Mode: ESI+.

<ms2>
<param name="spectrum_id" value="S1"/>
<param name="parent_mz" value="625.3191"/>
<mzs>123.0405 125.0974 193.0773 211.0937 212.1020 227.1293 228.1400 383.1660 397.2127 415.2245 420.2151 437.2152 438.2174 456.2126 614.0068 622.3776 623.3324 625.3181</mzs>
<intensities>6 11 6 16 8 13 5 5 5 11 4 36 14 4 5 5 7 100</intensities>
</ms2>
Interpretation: Composition C30H50NaO12+; not identified further. This scan alone may not settle the call. tR 5.1 min.

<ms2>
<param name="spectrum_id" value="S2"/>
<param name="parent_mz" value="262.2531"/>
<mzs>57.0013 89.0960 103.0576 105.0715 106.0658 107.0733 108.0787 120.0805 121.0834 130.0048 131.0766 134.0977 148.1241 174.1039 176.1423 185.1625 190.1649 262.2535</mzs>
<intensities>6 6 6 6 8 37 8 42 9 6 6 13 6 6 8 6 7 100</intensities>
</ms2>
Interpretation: Likely formula C18H31N ([M+H]+, ion C18H32N+). tR 5.2 min.

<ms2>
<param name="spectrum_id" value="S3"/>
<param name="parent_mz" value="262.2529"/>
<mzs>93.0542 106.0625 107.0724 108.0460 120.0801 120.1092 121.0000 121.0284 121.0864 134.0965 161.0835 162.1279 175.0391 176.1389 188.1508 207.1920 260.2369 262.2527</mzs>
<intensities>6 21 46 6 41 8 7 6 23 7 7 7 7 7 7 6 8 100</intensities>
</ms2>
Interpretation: Likely formula C18H31N ([M+H]+, ion C18H32N+). tR 5.2 min.

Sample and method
Instrument: maXis
Study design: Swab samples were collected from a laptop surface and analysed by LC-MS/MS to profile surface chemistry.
Run type: blank
Project: laptop v3
